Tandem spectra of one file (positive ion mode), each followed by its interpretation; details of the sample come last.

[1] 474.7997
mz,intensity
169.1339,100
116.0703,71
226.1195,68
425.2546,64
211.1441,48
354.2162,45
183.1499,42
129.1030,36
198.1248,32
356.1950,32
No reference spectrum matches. Formula: undetermined. Low-mass fragments fit 169.1339 C9H17N2O+, 129.1030 C6H13N2O+, 116.0703 C5H10NO2+. It comes off at 3.6 min.

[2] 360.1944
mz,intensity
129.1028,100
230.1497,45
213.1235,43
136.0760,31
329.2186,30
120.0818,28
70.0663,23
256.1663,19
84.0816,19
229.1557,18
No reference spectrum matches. Formula: undetermined. Low-mass fragments fit 136.0760 C8H10NO+, 129.1028 C6H13N2O+, 84.0816 C5H10N+. Often a marker: 136.0760 (tyrosine immonium), 84.0816 (lysine or pipecolate immonium); isomers are possible. It comes off at 3.4 min.

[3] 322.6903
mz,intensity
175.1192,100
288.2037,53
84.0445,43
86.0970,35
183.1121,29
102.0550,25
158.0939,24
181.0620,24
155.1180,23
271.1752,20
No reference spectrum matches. Formula: undetermined. Low-mass fragments fit 102.0550 C4H8NO2+, 86.0970 C5H12N+, 84.0445 C4H6NO+. Often a marker: 86.0970 (leucine or isoleucine immonium), 84.0445 (glutamate or glutamine fragment); isomers are possible. It comes off at 2.9 min.

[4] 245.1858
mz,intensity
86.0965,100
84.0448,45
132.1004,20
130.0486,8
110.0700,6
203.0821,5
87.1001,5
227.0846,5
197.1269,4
Likely Leucylleucine, CC(C)CC(N)C(=O)NC(CC(C)C)C(=O)O or a close isomer (C12H24N2O3, [M+H]+). Likely class: Carboxylic acids and derivatives. Confidence 0.78. It comes off at 3.0 min.
Ranked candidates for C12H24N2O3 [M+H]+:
Leucylleucine, CC(C)CC(N)C(=O)NC(CC(C)C)C(=O)O 22%
H-Leu-Ile-OH, CCC(C)C(NC(=O)C(N)CC(C)C)C(=O)O 11%
H-Ile-Leu-OH, CCC(C)C(N)C(=O)NC(CC(C)C)C(=O)O 6%
Isoleucylisoleucine, CCC(C)C(N)C(=O)NC(C(=O)O)C(C)CC 3%
something else 58%
Fragment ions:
84.0448 = C4H6NO+
86.0965 = C5H12N+

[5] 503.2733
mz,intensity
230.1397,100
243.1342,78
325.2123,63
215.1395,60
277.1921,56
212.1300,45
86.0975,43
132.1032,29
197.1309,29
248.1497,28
Ion formula probably C22H39N4O9+. This scan alone may not settle the call. Confidence 0.53. It comes off at 3.4 min.
Ranked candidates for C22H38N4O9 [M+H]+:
CC(C)CC(N)C(=O)NC(CCC(=O)O)C(=O)NC(CCC(=O)O)C(=O)NC(CC(C)C)C(=O)O 15%
something else 85%
Fragment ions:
212.1300 = C14H16N2+•
215.1395 = C10H19N2O3+
230.1397 = C11H20NO4+
243.1342 = C11H19N2O4+
248.1497 = C11H22NO5+
277.1921 = C16H25N2O2+
325.2123 = C17H29N2O4+

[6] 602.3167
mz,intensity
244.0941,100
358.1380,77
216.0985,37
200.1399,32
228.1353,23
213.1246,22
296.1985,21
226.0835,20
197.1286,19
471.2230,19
[M+H]+ of C25H43N7O10; a weak lead is CC(C)CC(NC(=O)C(CC(C)C)NC(=O)C(CC(N)=O)NC(=O)C(CCC(=O)O)NC(=O)C(N)CC(N)=O)C(=O)O or something close to it. Confidence 0.52. It comes off at 3.6 min.
Ranked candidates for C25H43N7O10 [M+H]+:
CC(C)CC(NC(=O)C(CC(C)C)NC(=O)C(CC(N)=O)NC(=O)C(CCC(=O)O)NC(=O)C(N)CC(N)=O)C(=O)O 18%
CCC(C)C(NC(=O)C(CC(N)=O)NC(=O)C(CCC(=O)O)NC(=O)C(N)CC(N)=O)C(=O)NC(CC(C)C)C(=O)O (in silico) 3%
something else 79%
Fragment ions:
197.1286 = C10H17N2O2+
200.1399 = C9H18N3O2+
213.1246 = C10H17N2O3+
358.1380 = C15H22N2O8+•

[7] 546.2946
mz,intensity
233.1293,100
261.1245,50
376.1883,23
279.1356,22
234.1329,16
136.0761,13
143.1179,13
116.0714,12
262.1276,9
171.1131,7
[M+H]+ of C27H39N5O7; a weak lead is CC(N)C(=O)NC(C(=O)N1CCCC1C(=O)NC(Cc1ccc(O)cc1)C(=O)N1CCCC1C(=O)O)C(C)C or something close to it. Likely class: Polypeptides. Confidence 0.64. It comes off at 3.5 min.
Ranked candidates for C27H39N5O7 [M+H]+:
CC(N)C(=O)NC(C(=O)N1CCCC1C(=O)NC(Cc1ccc(O)cc1)C(=O)N1CCCC1C(=O)O)C(C)C 64%
something else 36%
Fragment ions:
116.0714 = C5H10NO2+
136.0761 = C8H10NO+
143.1179 = C7H15N2O+
171.1131 = C8H15N2O2+
233.1293 = C13H17N2O2+
261.1245 = C14H17N2O3+
279.1356 = C17H17N3O+•

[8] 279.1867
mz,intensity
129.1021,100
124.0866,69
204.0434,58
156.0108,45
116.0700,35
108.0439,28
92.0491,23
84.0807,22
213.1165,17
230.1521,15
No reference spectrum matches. Formula: undetermined. Low-mass fragments fit 92.0491 C6H6N+, 84.0807 C5H10N+. Often a marker: 84.0807 (lysine or pipecolate immonium); isomers are possible. It comes off at 3.0 min.

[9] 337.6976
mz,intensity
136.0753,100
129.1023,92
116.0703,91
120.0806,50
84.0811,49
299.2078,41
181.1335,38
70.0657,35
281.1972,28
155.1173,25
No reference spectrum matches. Formula: undetermined. Low-mass fragments fit 120.0806 C8H10N+, 116.0703 C5H10NO2+, 84.0811 C5H10N+, 70.0657 C4H8N+. Often a marker: 120.0806 (phenylalanine immonium), 84.0811 (lysine or pipecolate immonium), 70.0657 (proline immonium); isomers are possible. It comes off at 3.1 min.

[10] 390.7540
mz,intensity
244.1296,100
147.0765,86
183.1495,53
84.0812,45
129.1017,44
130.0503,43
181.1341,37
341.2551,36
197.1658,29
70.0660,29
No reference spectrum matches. Formula: undetermined. Low-mass fragments fit 130.0503 C5H8NO3+, 84.0812 C5H10N+, 70.0660 C4H8N+. Often a marker: 84.0812 (lysine or pipecolate immonium), 70.0660 (proline immonium); isomers are possible. It comes off at 3.4 min.

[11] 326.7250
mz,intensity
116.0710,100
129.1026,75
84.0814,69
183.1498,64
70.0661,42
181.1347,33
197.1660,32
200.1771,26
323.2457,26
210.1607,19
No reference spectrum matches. Formula: undetermined. Low-mass fragments fit 116.0710 C5H10NO2+, 84.0814 C5H10N+, 70.0661 C4H8N+. Often a marker: 84.0814 (lysine or pipecolate immonium), 70.0661 (proline immonium); isomers are possible. It comes off at 3.6 min.

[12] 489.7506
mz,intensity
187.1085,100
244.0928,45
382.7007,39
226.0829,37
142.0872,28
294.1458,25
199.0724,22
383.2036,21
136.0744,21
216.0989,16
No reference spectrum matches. Formula: undetermined. It comes off at 3.6 min.

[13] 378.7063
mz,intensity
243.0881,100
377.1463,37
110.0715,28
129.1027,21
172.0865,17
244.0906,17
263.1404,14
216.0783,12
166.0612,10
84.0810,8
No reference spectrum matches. Formula: undetermined. Low-mass fragments fit 129.1027 C6H13N2O+, 84.0810 C5H10N+. It comes off at 3.2 min.

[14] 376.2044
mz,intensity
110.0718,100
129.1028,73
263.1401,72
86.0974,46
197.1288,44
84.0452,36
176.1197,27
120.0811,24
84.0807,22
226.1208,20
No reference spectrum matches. Formula: undetermined. Low-mass fragments fit 129.1028 C6H13N2O+, 120.0811 C8H10N+, 86.0974 C5H12N+, 84.0807 C5H10N+, 84.0452 C4H6NO+. Often a marker: 120.0811 (phenylalanine immonium), 86.0974 (leucine or isoleucine immonium), 84.0807 (lysine or pipecolate immonium); isomers are possible. It comes off at 3.7 min.

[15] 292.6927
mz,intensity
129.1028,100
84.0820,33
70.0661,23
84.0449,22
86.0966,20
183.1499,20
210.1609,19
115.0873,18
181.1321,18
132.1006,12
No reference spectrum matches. Formula: undetermined. Low-mass fragments fit 86.0966 C5H12N+, 84.0449 C4H6NO+, 70.0661 C4H8N+. Often a marker: 86.0966 (leucine or isoleucine immonium), 84.0449 (glutamate or glutamine fragment), 70.0661 (proline immonium); isomers are possible. It comes off at 3.3 min.

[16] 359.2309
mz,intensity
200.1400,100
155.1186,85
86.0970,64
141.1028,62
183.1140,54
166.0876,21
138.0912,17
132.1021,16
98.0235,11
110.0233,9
C16H31N4O5+; most likely C16H30N4O5 as [M+H]+. No structure assigned. Likely class: Polypeptides. Confidence 1.00. It comes off at 3.5 min.
Ranked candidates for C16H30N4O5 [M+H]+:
Asn-Leu-Leu, CC(C)CC(NC(=O)C(CC(C)C)NC(=O)C(N)CC(N)=O)C(=O)O 30%
something else 70%
Fragment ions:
86.0970 = C5H12N+
98.0235 = C4H4NO2+
110.0233 = C5H4NO2+
132.1021 = C6H14NO2+
138.0912 = C8H12NO+
141.1028 = C7H13N2O+
155.1186 = C8H15N2O+
200.1400 = C9H18N3O2+

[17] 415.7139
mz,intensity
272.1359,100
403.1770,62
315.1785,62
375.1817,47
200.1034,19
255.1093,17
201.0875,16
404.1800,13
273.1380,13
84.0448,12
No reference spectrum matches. Formula: undetermined. Low-mass fragments fit 84.0448 C4H6NO+. It comes off at 3.2 min.

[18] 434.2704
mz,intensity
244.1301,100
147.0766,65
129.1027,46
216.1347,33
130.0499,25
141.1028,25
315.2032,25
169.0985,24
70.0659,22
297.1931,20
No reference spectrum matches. Formula: undetermined. Low-mass fragments fit 141.1028 C7H13N2O+, 130.0499 C5H8NO3+, 129.1027 C6H13N2O+, 70.0659 C4H8N+. Often a marker: 70.0659 (proline immonium); isomers are possible. It comes off at 3.5 min.

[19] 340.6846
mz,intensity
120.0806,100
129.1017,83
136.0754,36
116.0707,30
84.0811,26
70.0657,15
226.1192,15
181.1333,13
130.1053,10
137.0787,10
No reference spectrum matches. Formula: undetermined. Low-mass fragments fit 120.0806 C8H10N+, 116.0707 C5H10NO2+, 84.0811 C5H10N+, 70.0657 C4H8N+. Often a marker: 120.0806 (phenylalanine immonium), 84.0811 (lysine or pipecolate immonium); isomers are possible. It comes off at 3.1 min.

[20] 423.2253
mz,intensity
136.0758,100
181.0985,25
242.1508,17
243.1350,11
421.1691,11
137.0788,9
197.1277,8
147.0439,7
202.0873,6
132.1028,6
[M+H]+ of C20H30N4O6; a weak lead is Tyr-Gln-Leu, CC(C)CC(NC(=O)C(CCC(N)=O)NC(=O)C(N)Cc1ccc(O)cc1)C(=O)O or something close to it. Likely class: Carboxylic acids and derivatives. Confidence 0.52. It comes off at 3.3 min.
Ranked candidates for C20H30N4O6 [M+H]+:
Tyr-Gln-Leu, CC(C)CC(NC(=O)C(CCC(N)=O)NC(=O)C(N)Cc1ccc(O)cc1)C(=O)O 34%
Tyr-Gln-Ile, CCC(C)C(NC(=O)C(CCC(N)=O)NC(=O)C(N)Cc1ccc(O)cc1)C(=O)O 11%
something else 55%
Fragment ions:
132.1028 = C6H14NO2+
136.0758 = C8H10NO+
147.0439 = C9H7O2+
197.1277 = C10H17N2O2+
202.0873 = C12H12NO2+
243.1350 = C11H19N2O4+

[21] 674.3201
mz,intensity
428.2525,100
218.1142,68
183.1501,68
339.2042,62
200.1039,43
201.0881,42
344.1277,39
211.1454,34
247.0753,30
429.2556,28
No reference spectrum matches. Formula: undetermined. It comes off at 3.5 min.

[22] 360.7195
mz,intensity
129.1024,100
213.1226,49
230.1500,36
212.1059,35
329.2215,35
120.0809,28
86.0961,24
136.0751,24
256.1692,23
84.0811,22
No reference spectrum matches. Formula: undetermined. Low-mass fragments fit 129.1024 C6H13N2O+, 120.0809 C8H10N+, 86.0961 C5H12N+, 84.0811 C5H10N+. Often a marker: 120.0809 (phenylalanine immonium), 86.0961 (leucine or isoleucine immonium), 84.0811 (lysine or pipecolate immonium); isomers are possible. It comes off at 3.5 min.

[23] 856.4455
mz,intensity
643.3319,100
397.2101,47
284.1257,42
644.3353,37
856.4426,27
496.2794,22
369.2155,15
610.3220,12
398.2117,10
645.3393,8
C37H62N9O14+; most likely C37H61N9O14 as [M+H]+. No structure assigned. Likely class: Carboxylic acids and derivatives. Confidence 0.85. It comes off at 3.6 min.
Ranked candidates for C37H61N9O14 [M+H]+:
CCC(C)C(NC(=O)C(CCC(=O)O)NC(=O)CNC(=O)C1CCCN1C(=O)C(NC(=O)C(N)CC(N)=O)C(C)C)C(=O)NC(C(=O)NC(CCC(=O)O)C(=O)O)C(C)C (in silico) 7%
CC(C)CC(NC(=O)C(CCC(=O)O)NC(=O)CNC(=O)C1CCCN1C(=O)C(NC(=O)C(N)CC(N)=O)C(C)C)C(=O)NC(C(=O)NC(CCC(=O)O)C(=O)O)C(C)C (in silico) 4%
something else 89%
Fragment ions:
284.1257 = C13H14N7O+
856.4426 = C37H62N9O14+ (precursor)

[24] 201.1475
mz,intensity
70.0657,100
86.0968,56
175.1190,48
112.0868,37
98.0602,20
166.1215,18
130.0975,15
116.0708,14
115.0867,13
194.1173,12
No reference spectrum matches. Formula: undetermined. It comes off at 3.2 min.

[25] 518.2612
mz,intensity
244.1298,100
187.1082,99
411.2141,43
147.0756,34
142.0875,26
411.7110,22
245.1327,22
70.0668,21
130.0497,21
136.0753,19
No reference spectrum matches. Formula: undetermined. Low-mass fragments fit 147.0756 C5H11N2O3+, 130.0497 C5H8NO3+. It comes off at 3.5 min.

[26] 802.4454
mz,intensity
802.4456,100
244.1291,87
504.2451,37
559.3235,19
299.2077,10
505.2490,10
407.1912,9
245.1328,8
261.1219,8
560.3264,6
[M+H]+ of C38H59N9O10; a weak lead is CC(NC(=O)C(N)CCCCN)C(=O)NC(C(=O)N1CCCC1C(=O)NC(Cc1ccc(O)cc1)C(=O)N1CCCC1C(=O)NC(CCC(N)=O)C(=O)O)C(C)C or something close to it. Likely class: Carboxylic acids and derivatives. Confidence 0.52. It comes off at 2.9 min.
Ranked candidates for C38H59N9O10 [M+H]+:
CC(NC(=O)C(N)CCCCN)C(=O)NC(C(=O)N1CCCC1C(=O)NC(Cc1ccc(O)cc1)C(=O)N1CCCC1C(=O)NC(CCC(N)=O)C(=O)O)C(C)C 52%
CC(N)C(=O)NC(CCCCN)C(=O)NC(C(=O)N1CCCC1C(=O)NC(Cc1ccc(O)cc1)C(=O)N1CCCC1C(=O)NC(CCC(N)=O)C(=O)O)C(C)C (in silico) 4%
something else 44%
Fragment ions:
299.2077 = C14H27N4O3+
504.2451 = C24H34N5O7+
802.4456 = C38H60N9O10+ (precursor)

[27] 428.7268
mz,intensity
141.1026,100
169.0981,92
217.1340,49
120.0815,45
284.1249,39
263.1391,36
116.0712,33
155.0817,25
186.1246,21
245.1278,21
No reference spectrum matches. Formula: undetermined. Low-mass fragments fit 141.1026 C7H13N2O+, 120.0815 C8H10N+, 116.0712 C5H10NO2+. Often a marker: 120.0815 (phenylalanine immonium); isomers are possible. It comes off at 3.6 min.

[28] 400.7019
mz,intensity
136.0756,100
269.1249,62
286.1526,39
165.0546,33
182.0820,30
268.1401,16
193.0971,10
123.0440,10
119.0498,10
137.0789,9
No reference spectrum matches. Formula: undetermined. It comes off at 3.4 min.

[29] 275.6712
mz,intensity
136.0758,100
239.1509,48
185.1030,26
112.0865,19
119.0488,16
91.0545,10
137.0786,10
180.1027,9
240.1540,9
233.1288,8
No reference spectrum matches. Formula: undetermined. It comes off at 3.2 min.

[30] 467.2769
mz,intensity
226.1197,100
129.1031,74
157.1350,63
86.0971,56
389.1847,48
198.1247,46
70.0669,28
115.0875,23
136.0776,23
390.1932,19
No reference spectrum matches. Formula: undetermined. Low-mass fragments fit 129.1031 C6H13N2O+, 115.0875 C5H11N2O+, 86.0971 C5H12N+. Often a marker: 86.0971 (leucine or isoleucine immonium); isomers are possible. It comes off at 3.7 min.

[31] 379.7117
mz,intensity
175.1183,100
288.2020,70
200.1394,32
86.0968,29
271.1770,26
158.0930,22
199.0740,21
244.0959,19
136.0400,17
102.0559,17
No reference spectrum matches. Formula: undetermined. Low-mass fragments fit 102.0559 C4H8NO2+, 86.0968 C5H12N+. Often a marker: 86.0968 (leucine or isoleucine immonium); isomers are possible. It comes off at 3.0 min.

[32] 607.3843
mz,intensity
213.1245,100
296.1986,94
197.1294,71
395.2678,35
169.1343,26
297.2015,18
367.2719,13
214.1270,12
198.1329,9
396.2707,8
[M+H]+ of C30H50N6O7; a weak lead is CC(C)C(NC(=O)C1CCCN1)C(=O)NC(C(=O)NC(C(=O)N1CCCC1C(=O)N1CCCC1C(=O)O)C(C)C)C(C)C or something close to it. Likely class: Polypeptides. Confidence 0.65. It comes off at 3.6 min.
Ranked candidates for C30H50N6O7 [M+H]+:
CC(C)C(NC(=O)C1CCCN1)C(=O)NC(C(=O)NC(C(=O)N1CCCC1C(=O)N1CCCC1C(=O)O)C(C)C)C(C)C 65%
CC(C)C(N)C(=O)N1CCCC1C(=O)NC(C(=O)NC(C(=O)N1CCCC1C(=O)N1CCCC1C(=O)O)C(C)C)C(C)C (in silico) 4%
something else 31%
Fragment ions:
169.1343 = C9H17N2O+
197.1294 = C10H17N2O2+
213.1245 = C10H17N2O3+
395.2678 = C25H35N2O2+

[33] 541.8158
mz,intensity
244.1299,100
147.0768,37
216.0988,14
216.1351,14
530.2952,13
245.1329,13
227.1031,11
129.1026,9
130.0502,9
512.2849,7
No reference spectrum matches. Formula: undetermined. Low-mass fragments fit 130.0502 C5H8NO3+, 129.1026 C6H13N2O+. It comes off at 3.5 min.

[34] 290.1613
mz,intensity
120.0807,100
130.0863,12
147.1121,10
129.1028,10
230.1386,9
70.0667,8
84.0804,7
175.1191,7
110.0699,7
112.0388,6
Ion formula probably C14H20N5O2+. Confidence 0.56. It comes off at 3.3 min.
Fragment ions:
84.0804 = C5H10N+
112.0388 = C5H6NO2+
120.0807 = C8H10N+
129.1028 = C6H13N2O+
130.0863 = C6H12NO2+
147.1121 = C6H15N2O2+
175.1191 = C6H15N4O2+
230.1386 = C12H16N5+ (loss of C2H4O2)

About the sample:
Source given for the study: food metagenome
MS platform: maXis
Preparation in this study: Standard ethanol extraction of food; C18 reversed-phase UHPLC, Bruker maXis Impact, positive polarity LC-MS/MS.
Material: Mushrooms_stuffed
Extract: ethanol
Method: C18 RP-UHPLC, maXis Impact, positive LC-MS/MS
Project: GFOP - Food - Plate13 complex
Repository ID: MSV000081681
